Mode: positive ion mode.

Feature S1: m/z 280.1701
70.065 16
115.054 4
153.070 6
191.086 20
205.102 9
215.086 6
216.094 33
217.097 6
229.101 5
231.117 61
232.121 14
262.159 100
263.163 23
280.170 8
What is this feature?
[M+H]+ of C19H21NO, probably E-10-Hydroxynortriptyline, CNCCC=C1c2ccccc2CC(O)c2ccccc21. Likely class: Dibenzocycloheptenes. Retention 3.0 min.
Assigned peaks: 70.065 C4H8N+; 115.054 C9H7+; 153.070 C12H9+; 191.086 C15H11+; 205.102 C16H13+; 216.094 C17H12+•; 231.117 C18H15+; 262.159 C19H20N+; 280.170 precursor
Ranked candidates for C19H21NO [M+H]+: 0.77 E-10-Hydroxynortriptyline, CNCCC=C1c2ccccc2CC(O)c2ccccc21; 0.23 other

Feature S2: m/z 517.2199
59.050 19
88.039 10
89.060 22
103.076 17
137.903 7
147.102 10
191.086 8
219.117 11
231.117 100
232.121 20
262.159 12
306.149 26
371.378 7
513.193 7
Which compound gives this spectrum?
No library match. Tentative formulas, best first: C26H33N2O9+, score 0.08. Small ions: 147.102 C7H15O3+, 103.076 C5H11O2+, 89.060 C4H9O2+, 88.039 C3H6NO2+, 59.050 C3H7O+. Retention 3.5 min.

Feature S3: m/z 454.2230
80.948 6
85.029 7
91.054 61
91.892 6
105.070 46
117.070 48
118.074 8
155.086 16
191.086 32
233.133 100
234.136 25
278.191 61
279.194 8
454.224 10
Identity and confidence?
[M+H]+ of C26H31NO6, probably C[N+](C)(CCC=C1c2ccccc2CCc2ccccc21)C1OC(C(=O)[O-])C(O)C(O)C1O. Retention 3.5 min.
Assigned peaks: 85.029 C4H5O2+; 91.054 C7H7+ benzyl/tropylium; 105.070 C8H9+; 117.070 C9H9+; 155.086 C12H11+; 191.086 C15H11+; 233.133 C18H17+ from *CCC=C1c2ccccc2CCc2ccccc21; 278.191 C20H24N+; 454.224 precursor
Ranked candidates for C26H31NO6 [M+H]+: 0.75 C[N+](C)(CCC=C1c2ccccc2CCc2ccccc21)C1OC(C(=O)[O-])C(O)C(O)C1O; 0.25 other

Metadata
Organism or sample type: Homo sapiens
Acquired on: Q Exactive
Sample metadata: material: serum
Data set: U19 T1000 Serum Untargeted Metabolomics
